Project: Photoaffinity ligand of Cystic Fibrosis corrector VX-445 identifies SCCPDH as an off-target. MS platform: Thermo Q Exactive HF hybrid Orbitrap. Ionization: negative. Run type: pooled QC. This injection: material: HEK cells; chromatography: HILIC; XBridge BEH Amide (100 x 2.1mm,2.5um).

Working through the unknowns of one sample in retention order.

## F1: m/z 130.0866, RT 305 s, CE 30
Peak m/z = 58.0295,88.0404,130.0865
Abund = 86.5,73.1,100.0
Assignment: C6H12NO2-; most likely C6H13NO2 as [M-H]-. No structure assigned. Likely class: Carboxylic acids and derivatives. (p = 0.87) The spectrum may be mixed.
Possible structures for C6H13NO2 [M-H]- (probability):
Leucine, CC(C)CC(N)C(=O)O (31%)
2-(propan-2-ylamino)propanoic acid, CC(C)NC(C)C(=O)O (10%)
none of these (59%)
Assigned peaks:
m/z 58.0295 C2H4NO- (loss of C4H8O)
m/z 88.0404 C3H6NO2- (loss of C3H6)
m/z 130.0865 C6H12NO2- precursor

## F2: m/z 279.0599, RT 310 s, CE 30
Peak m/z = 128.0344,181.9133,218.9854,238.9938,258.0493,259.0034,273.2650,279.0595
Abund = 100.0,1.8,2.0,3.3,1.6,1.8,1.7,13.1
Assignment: Tentative formulas, best first: C5H16N2O9P- (54% of fragment height); C12H11N2O6- (54% of fragment height). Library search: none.

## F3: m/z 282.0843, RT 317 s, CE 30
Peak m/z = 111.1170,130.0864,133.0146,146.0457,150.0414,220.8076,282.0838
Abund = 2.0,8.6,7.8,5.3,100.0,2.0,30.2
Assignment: [M-H]- of C10H13N5O5; probably Guanosine, Nc1nc2c(ncn2C2OC(CO)C(O)C2O)c(=O)[nH]1 or a near isomer. (p = 0.78).
Possible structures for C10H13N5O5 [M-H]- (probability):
Guanosine, Nc1nc2c(ncn2C2OC(CO)C(O)C2O)c(=O)[nH]1 (32%)
Nc1nc2c(ncn2C2(O)COC(CO)C2O)c(=O)[nH]1 (5%)
none of these (63%)
Assigned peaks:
m/z 150.0414 C5H4N5O-
m/z 282.0838 C10H12N5O5- precursor

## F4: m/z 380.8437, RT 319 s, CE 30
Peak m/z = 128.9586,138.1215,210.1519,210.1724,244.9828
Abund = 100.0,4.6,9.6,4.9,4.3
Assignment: Reads as inorganic or metal-containing ion. (p = 0.65)

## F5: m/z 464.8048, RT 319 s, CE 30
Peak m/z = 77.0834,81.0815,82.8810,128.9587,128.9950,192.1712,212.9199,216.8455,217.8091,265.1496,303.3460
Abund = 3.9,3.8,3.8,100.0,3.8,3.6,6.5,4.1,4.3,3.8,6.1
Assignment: Reads as inorganic or metal-containing ion. This scan alone may not settle the call. (p = 0.78)

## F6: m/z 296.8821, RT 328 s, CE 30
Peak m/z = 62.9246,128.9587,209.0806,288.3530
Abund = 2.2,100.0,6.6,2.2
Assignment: Reads as inorganic or metal-containing ion. (p = 0.65)

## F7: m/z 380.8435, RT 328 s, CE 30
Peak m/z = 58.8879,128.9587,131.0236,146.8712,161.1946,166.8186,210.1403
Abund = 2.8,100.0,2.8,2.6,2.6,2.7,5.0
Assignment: Reads as inorganic or metal-containing ion. (p = 0.65)

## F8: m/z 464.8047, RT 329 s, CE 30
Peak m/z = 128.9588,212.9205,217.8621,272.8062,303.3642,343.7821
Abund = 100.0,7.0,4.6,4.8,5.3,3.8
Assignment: Reads as inorganic or metal-containing ion. (p = 0.65)
